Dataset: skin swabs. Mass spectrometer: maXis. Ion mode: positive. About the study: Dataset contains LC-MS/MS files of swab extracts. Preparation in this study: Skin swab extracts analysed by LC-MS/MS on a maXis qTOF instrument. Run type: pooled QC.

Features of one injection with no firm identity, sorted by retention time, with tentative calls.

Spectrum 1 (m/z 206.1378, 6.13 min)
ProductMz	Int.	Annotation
76.0770	2	C3H10NO+
102.0573	11
170.1168	13	C9H16NO2+ (2 H2O lost)
171.1251	4
188.1277	3	C9H18NO3+ (H2O lost)
206.1392	100	C9H20NO4+ precursor
ID: [M+H]+ of C9H19NO4; a weak lead is Dexpanthenol, CC(C)(CO)C(O)C(=O)NCCCO or something close to it. Confidence 0.61.
Ranked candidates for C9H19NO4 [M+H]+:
Dexpanthenol, CC(C)(CO)C(O)C(=O)NCCCO, p=32%
2,4-dihydroxy-N-(3-hydroxypropyl)-2,3-dimethylbutanamide, CC(CO)C(C)(O)C(=O)NCCCO, p=5%
CC(O)CNC(=O)C(O)C(C)(C)CO (in silico), p=4%
not listed, p=59%

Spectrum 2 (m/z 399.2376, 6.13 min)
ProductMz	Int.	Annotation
89.0595	10	C4H9O2+
134.0862	8
151.0974	45	C6H15O4+
209.1173	6	C12H17O3+
221.1325	9
257.2472	12	C16H33O2+
270.8346	8
285.2243	7	C17H33OS+
289.2201	6	C16H33O2S+
319.2847	100	C18H39O4+ (SO3 lost)
320.2896	24
341.1994	7	C15H33O6S+ (C3H6O lost)
345.2390	7
358.1942	6
363.1849	6
379.3178	11
382.2486	8
397.3240	10
ID: [M+H]+ of C18H38O7S; a weak lead is 2-[2-(2-dodecoxyethoxy)ethoxy]ethyl hydrogen sulfate, CCCCCCCCCCCCOCCOCCOCCOS(=O)(=O)O or something close to it. A better scan would help confirm this. Confidence 0.51.
Ranked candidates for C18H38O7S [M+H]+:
2-[2-(2-dodecoxyethoxy)ethoxy]ethyl hydrogen sulfate, CCCCCCCCCCCCOCCOCCOCCOS(=O)(=O)O, p=51%
not listed, p=49%

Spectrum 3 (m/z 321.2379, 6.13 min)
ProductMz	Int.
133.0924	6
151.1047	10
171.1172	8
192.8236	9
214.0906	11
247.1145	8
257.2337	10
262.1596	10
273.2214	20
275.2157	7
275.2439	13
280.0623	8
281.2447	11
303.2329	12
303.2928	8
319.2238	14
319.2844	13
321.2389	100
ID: Tentative composition C20H33O3+. A better scan would help confirm this.

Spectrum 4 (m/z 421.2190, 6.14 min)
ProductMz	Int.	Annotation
133.0904	12
171.1199	10	C10H19S+
175.1116	13	C12H15O+
266.2374	11
281.1855	5
309.1962	6
325.2927	5
336.3055	8
341.2683	100	C18H38NaO4+ (SO3 lost)
342.2744	22
343.2571	12
384.2167	9
ID: Ion C18H38NaO7S+, likely [M+Na]+ of C18H38O7S; structure open. A better scan would help confirm this. Confidence 0.84.
Ranked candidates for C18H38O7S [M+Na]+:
2-[2-(2-dodecoxyethoxy)ethoxy]ethyl hydrogen sulfate, CCCCCCCCCCCCOCCOCCOCCOS(=O)(=O)O, p=45%
not listed, p=55%

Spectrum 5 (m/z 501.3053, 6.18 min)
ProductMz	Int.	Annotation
89.0563	8
101.0699	6
133.0883	11
151.0983	6
163.1488	7	C12H19+
205.0286	7
239.1511	34	C10H23O6+
279.1784	6	C13H27O6+
287.1862	7
288.1678	5
363.3115	9	C20H43O5+
417.2314	6	C21H37O6S+ (C2H12O3 lost)
419.2370	7
420.2277	6
421.2152	8
421.3511	100	C23H49O6+ (SO3 lost)
422.3499	15
423.3894	8
ID: [M+H]+ of C23H48O9S; a weak lead is CCCCCCCCCCCCCOCCOCCOCCOCCOCCOS(=O)(=O)O or something close to it. Class: Organic sulfuric acids and derivatives. A better scan would help confirm this. Confidence 0.57.
Ranked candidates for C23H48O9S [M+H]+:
CCCCCCCCCCCCCOCCOCCOCCOCCOCCOS(=O)(=O)O, p=57%
not listed, p=43%

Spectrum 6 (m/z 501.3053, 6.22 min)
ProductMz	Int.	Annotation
87.0427	15	C4H7O2+
89.0617	17
133.0859	45	C6H13O3+
177.1163	13
227.2064	13
237.1590	14
239.1492	51	C10H23O6+
287.1442	15
374.1209	14
388.2589	13
392.3099	13
405.1685	16
407.3364	26	C22H47O6+ (CH2O3S lost)
421.3524	100	C23H49O6+ (SO3 lost)
422.3586	54
425.3602	17
429.3327	14
499.4148	11
ID: [M+H]+ of C23H48O9S; a weak lead is CCCCCCCCCCCCCOCCOCCOCCOCCOCCOS(=O)(=O)O or something close to it. Another ion of the same compound would help confirm this. Confidence 0.54.

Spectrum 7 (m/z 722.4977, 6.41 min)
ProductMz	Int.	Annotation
89.0607	4	C4H9O2+
131.0697	2	C6H11O3+
133.0867	13	C6H13O3+
147.0815	2	C10H11O+
177.1120	9	C8H17O4+
191.1091	1
209.1193	2
221.1372	2	C10H21O5+
247.2056	16	C17H27O+
248.2100	4
273.2232	3	C19H29O+
291.2312	11	C19H31O2+
292.2333	4
335.2567	2	C21H35O3+
641.4749	2	C33H69O11+ (C4H3NO lost)
705.4775	6	C37H69O12+ (NH3 lost)
706.4835	3
722.5047	100	C37H72NO12+ precursor
ID: [M+NH4]+ of C37H68O12; a weak lead is CCCCCCCCCc1ccc(OCCOCCOCCOCCOCCOCCOCCOCCOCCOCCOCCO)cc1 or something close to it. A better scan would help confirm this. Confidence 0.51.
Ranked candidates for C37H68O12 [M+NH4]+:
CCCCCCCCCc1ccc(OCCOCCOCCOCCOCCOCCOCCOCCOCCOCCOCCO)cc1, p=22%
CCCCCCC(C)(C)c1ccc(OCCOCCOCCOCCOCCOCCOCCOCCOCCOCCOCCO)cc1, p=12%
CCC(C)CCC(CC)c1ccc(OCCOCCOCCOCCOCCOCCOCCOCCOCCOCCOCCO)cc1, p=3%
not listed, p=63%

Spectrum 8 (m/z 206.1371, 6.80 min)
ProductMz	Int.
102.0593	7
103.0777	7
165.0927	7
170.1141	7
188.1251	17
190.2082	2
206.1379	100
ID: Composition C9H20NO4+; not identified further. A better scan would help confirm this.
